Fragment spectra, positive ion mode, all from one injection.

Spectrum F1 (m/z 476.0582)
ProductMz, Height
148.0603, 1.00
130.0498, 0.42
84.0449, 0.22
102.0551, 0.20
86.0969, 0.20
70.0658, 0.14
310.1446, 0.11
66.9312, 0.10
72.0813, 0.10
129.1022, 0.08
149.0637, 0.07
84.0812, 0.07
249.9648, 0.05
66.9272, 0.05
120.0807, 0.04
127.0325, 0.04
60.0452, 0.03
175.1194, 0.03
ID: By mass alone: 130.0498 C5H8NO3+, 129.1022 C6H13N2O+, 102.0551 C4H8NO2+, 86.0969 C5H12N+, 84.0812 C5H10N+, 84.0449 C4H6NO+, 72.0813 C4H10N+, 70.0658 C4H8N+. Often a marker: 86.0969 (leucine or isoleucine immonium), 84.0449 (glutamate or glutamine fragment); isomers are possible. Tentative formulas, best first: C20H18N3O7S2+ (78% of fragment height). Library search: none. It comes off at 1.2 min.

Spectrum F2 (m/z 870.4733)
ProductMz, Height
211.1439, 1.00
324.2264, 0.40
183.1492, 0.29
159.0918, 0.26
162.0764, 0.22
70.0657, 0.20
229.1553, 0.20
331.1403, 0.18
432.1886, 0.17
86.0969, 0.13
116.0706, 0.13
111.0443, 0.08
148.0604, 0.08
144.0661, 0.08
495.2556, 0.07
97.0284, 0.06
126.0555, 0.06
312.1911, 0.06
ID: By mass alone: 162.0764 C6H12NO4+, 159.0918 C10H11N2+, 144.0661 C6H10NO3+, 126.0555 C6H8NO2+, 116.0706 C5H10NO2+, 111.0443 C6H7O2+, 97.0284 C5H5O2+, 86.0969 C5H12N+, 70.0657 C4H8N+. Often a marker: 159.0918 (tryptophan immonium), 70.0657 (proline immonium); isomers are possible. No confident formula. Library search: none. It comes off at 1.2 min.

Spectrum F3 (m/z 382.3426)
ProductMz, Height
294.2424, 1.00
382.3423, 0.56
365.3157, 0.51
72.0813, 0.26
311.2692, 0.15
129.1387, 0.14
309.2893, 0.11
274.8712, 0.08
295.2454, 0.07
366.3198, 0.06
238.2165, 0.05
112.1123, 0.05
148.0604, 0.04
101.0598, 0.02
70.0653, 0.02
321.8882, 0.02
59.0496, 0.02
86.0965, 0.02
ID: Ion C22H44N3O2+, likely [M+H]+ of C22H43N3O2; structure open. It comes off at 1.4 min.

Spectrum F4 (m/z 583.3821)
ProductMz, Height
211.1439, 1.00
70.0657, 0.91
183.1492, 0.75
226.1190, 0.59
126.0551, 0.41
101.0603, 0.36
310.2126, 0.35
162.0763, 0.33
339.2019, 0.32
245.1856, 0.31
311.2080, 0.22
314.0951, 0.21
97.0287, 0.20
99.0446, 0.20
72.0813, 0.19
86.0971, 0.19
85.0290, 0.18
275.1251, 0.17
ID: By mass alone: 162.0763 C6H12NO4+, 126.0551 C6H8NO2+, 101.0603 C5H9O2+, 99.0446 C5H7O2+, 97.0287 C5H5O2+, 86.0971 C5H12N+, 85.0290 C4H5O2+, 72.0813 C4H10N+, 70.0657 C4H8N+. Often a marker: 86.0971 (leucine or isoleucine immonium), 70.0657 (proline immonium); isomers are possible. No confident formula. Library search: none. It comes off at 1.4 min.

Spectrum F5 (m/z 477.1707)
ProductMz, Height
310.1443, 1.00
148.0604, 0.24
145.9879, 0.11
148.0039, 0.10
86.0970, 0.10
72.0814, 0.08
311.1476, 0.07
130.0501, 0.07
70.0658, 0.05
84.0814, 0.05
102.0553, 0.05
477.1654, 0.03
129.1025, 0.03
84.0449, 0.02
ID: By mass alone: 130.0501 C5H8NO3+, 86.0970 C5H12N+, 72.0814 C4H10N+, 70.0658 C4H8N+. No confident formula. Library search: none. It comes off at 1.4 min.

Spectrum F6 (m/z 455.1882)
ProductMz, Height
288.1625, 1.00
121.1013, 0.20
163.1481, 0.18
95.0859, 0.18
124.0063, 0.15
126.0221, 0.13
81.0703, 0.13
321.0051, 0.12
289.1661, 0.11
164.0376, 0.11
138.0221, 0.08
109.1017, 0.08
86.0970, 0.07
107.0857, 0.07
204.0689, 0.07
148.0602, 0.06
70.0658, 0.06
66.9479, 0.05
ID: By mass alone: 163.1481 C12H19+, 121.1013 C9H13+, 109.1017 C8H13+, 107.0857 C8H11+, 95.0859 C7H11+, 86.0970 C5H12N+, 81.0703 C6H9+, 70.0658 C4H8N+. No confident formula. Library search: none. It comes off at 1.4 min.

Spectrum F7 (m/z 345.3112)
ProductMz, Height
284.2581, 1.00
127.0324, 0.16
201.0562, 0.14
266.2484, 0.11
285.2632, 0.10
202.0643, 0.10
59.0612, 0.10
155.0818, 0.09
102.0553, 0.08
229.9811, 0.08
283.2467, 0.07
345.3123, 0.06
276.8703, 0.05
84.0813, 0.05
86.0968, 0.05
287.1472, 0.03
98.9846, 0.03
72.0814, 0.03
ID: Best ion formula, uncertain: C19H41N2O3+. This scan alone may not settle the call. It comes off at 1.4 min.

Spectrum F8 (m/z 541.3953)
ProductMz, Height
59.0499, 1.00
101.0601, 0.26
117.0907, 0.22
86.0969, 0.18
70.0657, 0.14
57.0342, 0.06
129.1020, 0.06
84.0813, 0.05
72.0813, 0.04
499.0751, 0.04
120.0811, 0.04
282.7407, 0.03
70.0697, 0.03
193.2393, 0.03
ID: By mass alone: 101.0601 C5H9O2+, 86.0969 C5H12N+, 70.0657 C4H8N+. Often a marker: 86.0969 (leucine or isoleucine immonium); isomers are possible. No confident formula. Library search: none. It comes off at 1.5 min.

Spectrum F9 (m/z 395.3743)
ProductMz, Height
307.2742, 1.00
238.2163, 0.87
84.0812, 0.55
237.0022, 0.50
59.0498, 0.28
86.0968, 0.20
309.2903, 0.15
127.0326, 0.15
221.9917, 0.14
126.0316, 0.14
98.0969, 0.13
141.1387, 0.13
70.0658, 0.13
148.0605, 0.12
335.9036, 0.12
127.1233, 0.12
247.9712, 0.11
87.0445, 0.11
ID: By mass alone: 141.1387 C8H17N2+, 127.1233 C7H15N2+, 98.0969 C6H12N+, 87.0445 C4H7O2+, 86.0968 C5H12N+, 84.0812 C5H10N+, 70.0658 C4H8N+, 59.0498 C3H7O+. Often a marker: 86.0968 (leucine or isoleucine immonium), 84.0812 (lysine or pipecolate immonium); isomers are possible. Tentative formulas, best first: C23H47N4O+ (62% of fragment height). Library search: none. It comes off at 1.5 min.

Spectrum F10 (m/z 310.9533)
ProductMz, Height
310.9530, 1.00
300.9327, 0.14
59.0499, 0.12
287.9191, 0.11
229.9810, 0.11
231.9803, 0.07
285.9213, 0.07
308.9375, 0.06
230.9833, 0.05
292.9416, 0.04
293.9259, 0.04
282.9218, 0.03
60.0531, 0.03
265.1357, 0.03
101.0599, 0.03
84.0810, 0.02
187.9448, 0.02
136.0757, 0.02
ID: Losses from the precursor: C2H4 to 282.9218. By mass alone: 101.0599 C5H9O2+, 84.0810 C5H10N+. Often a marker: 84.0810 (lysine or pipecolate immonium); isomers are possible. No confident formula. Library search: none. It comes off at 1.6 min.

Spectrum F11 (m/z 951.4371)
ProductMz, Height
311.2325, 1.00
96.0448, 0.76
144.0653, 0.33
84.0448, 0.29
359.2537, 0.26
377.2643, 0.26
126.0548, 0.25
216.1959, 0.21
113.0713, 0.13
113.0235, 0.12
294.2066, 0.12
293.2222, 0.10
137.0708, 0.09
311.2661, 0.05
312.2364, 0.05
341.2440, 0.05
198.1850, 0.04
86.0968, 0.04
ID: By mass alone: 126.0548 C6H8NO2+, 113.0713 C5H9N2O+, 113.0235 C5H5O3+, 96.0448 C5H6NO+, 84.0448 C4H6NO+. Often a marker: 84.0448 (glutamate or glutamine fragment); isomers are possible. No confident formula. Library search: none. It comes off at 1.7 min.

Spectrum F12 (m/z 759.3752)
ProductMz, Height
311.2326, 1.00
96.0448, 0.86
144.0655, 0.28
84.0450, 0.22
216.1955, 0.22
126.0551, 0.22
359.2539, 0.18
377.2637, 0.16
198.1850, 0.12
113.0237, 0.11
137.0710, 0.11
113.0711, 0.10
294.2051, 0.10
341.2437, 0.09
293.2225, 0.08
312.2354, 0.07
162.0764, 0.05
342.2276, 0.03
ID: By mass alone: 144.0655 C6H10NO3+, 137.0710 C7H9N2O+, 126.0551 C6H8NO2+, 113.0711 C5H9N2O+, 113.0237 C5H5O3+, 96.0448 C5H6NO+, 84.0450 C4H6NO+. Often a marker: 84.0450 (glutamate or glutamine fragment); isomers are possible. No confident formula. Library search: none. It comes off at 1.8 min.

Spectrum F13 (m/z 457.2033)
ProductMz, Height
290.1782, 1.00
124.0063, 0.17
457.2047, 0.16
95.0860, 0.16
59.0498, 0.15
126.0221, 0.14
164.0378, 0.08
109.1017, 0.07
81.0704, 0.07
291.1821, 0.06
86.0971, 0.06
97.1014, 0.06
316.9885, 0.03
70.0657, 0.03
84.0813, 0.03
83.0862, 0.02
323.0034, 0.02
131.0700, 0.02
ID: By mass alone: 109.1017 C8H13+, 97.1014 C7H13+, 95.0860 C7H11+, 86.0971 C5H12N+, 81.0704 C6H9+, 59.0498 C3H7O+. No confident formula. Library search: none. It comes off at 1.8 min.

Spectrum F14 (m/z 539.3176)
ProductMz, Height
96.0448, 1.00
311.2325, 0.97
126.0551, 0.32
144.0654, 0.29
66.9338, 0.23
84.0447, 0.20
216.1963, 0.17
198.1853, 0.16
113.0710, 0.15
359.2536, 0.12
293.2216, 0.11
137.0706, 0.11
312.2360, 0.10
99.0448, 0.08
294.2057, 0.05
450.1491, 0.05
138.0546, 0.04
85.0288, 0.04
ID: By mass alone: 126.0551 C6H8NO2+, 113.0710 C5H9N2O+, 99.0448 C5H7O2+, 96.0448 C5H6NO+, 84.0447 C4H6NO+. Often a marker: 84.0447 (glutamate or glutamine fragment); isomers are possible. No confident formula. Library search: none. It comes off at 1.9 min.

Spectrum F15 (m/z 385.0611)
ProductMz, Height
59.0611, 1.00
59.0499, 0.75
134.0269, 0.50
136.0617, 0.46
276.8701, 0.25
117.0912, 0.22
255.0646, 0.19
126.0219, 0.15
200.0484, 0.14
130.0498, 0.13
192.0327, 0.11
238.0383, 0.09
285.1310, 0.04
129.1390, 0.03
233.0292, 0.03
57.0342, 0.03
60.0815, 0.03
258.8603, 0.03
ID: By mass alone: 136.0617 C5H6N5+, 130.0498 C5H8NO3+, 117.0912 C6H13O2+. Often a marker: 136.0617 (protonated adenine); isomers are possible. No confident formula. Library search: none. It comes off at 2.4 min.

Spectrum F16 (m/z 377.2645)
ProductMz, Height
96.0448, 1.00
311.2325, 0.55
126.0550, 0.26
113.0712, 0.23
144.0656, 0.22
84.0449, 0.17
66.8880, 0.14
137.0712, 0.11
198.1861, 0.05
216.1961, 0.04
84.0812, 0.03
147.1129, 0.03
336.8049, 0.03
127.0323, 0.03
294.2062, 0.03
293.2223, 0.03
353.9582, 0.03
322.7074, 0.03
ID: Ion C18H37N2O6+, likely [M+H]+ of C18H36N2O6; structure open. Confidence 0.83. It comes off at 2.5 min.
Annotated peaks: 84.0449 = C4H6NO+ | 96.0448 = C5H6NO+ | 113.0712 = C5H9N2O+ | 126.0550 = C6H8NO2+ | 137.0712 = C7H9N2O+ | 144.0656 = C6H10NO3+ | 198.1861 = C12H24NO+ | 216.1961 = C12H26NO2+

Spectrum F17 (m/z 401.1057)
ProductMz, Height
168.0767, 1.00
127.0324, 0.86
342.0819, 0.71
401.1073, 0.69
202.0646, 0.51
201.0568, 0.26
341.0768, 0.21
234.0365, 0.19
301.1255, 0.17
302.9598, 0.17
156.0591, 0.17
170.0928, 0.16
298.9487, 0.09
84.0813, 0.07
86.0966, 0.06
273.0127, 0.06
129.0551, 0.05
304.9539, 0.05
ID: Ion C14H21N6O4S2+, likely [M+H]+ of C14H20N6O4S2; structure open. Confidence 0.72. It comes off at 2.5 min.
Chance of each structure for C14H20N6O4S2 [M+H]+: ovothiol A disulfide, Cn1cnc(SSc2ncn(C)c2CC(N)C(=O)O)c1CC(N)C(=O)O: 0.34 | Cn1cnc(CC(N)C(=O)O)c1SSc1c(CC(N)C(=O)O)ncn1C: 0.19 | not listed: 0.47
Annotated peaks: 84.0813 = C5H10N+ | 86.0966 = C5H12N+ | 127.0324 = C5H7N2S+ | 129.0551 = C6H9O3+ | 156.0591 = C6H10N3S+ | 168.0767 = C7H10N3O2+ | 170.0928 = C7H12N3O2+ | 202.0646 = C7H12N3O2S+ | 234.0365 = C7H12N3O2S2+ | 273.0127 = C8H9N4O3S2+ | 342.0819 = C13H18N4O3S2+• | 401.1073 = C14H21N6O4S2+ precursor

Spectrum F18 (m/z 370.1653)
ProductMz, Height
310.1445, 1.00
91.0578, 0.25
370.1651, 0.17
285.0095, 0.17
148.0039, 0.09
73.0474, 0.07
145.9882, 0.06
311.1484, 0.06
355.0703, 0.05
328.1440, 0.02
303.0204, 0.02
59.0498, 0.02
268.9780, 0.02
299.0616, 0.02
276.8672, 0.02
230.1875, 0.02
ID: Losses from the precursor: C2H4O2 to 310.1445. No confident formula. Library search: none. It comes off at 2.6 min.

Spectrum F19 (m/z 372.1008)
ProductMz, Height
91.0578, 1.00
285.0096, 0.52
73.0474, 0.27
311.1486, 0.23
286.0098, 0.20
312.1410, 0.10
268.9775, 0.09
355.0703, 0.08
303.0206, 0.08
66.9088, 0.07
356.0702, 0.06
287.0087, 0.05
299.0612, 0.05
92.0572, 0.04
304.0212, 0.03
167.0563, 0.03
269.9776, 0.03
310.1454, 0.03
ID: Tentative formulas, best first: C18H18N3O4S+ (41% of fragment height). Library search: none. It comes off at 2.7 min.

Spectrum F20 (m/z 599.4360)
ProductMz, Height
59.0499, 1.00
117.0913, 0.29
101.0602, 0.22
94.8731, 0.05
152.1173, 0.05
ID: [M+H]+ of C30H62O11; probably PPG (10), CC(O)COC(C)COC(C)COC(C)COC(C)COC(C)COC(C)COC(C)COC(C)COC(C)CO or a near isomer. Class: Organooxygen compounds. Confidence 0.76. It comes off at 2.8 min.
Chance of each structure for C30H62O11 [M+H]+: PPG (10), CC(O)COC(C)COC(C)COC(C)COC(C)COC(C)COC(C)COC(C)COC(C)COC(C)CO: 0.23 | not listed: 0.77
Annotated peaks: 59.0499 = C3H7O+ | 101.0602 = C5H9O2+ | 117.0913 = C6H13O2+

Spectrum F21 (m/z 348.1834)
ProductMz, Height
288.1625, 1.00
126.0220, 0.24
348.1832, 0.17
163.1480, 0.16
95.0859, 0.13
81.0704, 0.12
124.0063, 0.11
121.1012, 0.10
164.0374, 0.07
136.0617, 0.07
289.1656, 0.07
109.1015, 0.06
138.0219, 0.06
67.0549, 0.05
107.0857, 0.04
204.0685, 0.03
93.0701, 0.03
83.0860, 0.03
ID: Losses from the precursor: C2H4O2 to 288.1625. By mass alone: 163.1480 C12H19+, 136.0617 C5H6N5+, 121.1012 C9H13+, 109.1015 C8H13+, 95.0859 C7H11+, 81.0704 C6H9+, 67.0549 C5H7+. No confident formula. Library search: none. It comes off at 2.8 min.

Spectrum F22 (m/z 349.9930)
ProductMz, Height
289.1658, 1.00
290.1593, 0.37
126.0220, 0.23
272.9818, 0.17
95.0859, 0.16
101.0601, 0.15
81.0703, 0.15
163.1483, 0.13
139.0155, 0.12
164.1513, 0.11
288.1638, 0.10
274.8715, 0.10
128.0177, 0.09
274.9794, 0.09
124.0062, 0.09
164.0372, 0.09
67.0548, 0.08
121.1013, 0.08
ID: Ion formula C9H18Cl3NaO4P+; adduct and structure open. The selected precursor is its M+1 isotope peak. It comes off at 2.8 min.

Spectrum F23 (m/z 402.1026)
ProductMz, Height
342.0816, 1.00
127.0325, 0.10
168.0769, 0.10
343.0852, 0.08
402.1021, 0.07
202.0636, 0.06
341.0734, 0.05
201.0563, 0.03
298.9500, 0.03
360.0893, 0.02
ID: Losses from the precursor: C2H4O2 to 342.0816. By mass alone: 168.0769 C7H10N3O2+. No confident formula. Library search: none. It comes off at 2.9 min.

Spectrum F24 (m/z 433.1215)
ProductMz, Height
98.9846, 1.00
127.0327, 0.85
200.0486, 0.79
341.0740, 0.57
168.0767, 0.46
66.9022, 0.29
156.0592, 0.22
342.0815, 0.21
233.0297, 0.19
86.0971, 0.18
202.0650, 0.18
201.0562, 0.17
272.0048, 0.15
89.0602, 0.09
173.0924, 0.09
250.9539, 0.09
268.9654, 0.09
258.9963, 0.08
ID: By mass alone: 173.0924 C7H13N2O3+, 168.0767 C7H10N3O2+, 89.0602 C4H9O2+, 86.0971 C5H12N+. Often a marker: 86.0971 (leucine or isoleucine immonium); isomers are possible. No confident formula. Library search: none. It comes off at 3.0 min.

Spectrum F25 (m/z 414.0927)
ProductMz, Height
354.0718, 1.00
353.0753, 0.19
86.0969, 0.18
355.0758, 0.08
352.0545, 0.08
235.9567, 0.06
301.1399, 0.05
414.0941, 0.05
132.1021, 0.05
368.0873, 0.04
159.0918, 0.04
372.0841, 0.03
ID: Losses from the precursor: C2H4O2 to 354.0718. By mass alone: 86.0969 C5H12N+. Often a marker: 86.0969 (leucine or isoleucine immonium); isomers are possible. No confident formula. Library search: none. It comes off at 3.0 min.

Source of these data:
Organism: Bathymodiolus gladius
Mass spectrometer: Q Exactive
Preparation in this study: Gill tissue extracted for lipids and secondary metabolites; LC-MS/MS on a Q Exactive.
Run details: material: gill tissue
Study: Bathymodiolus comp
Accession: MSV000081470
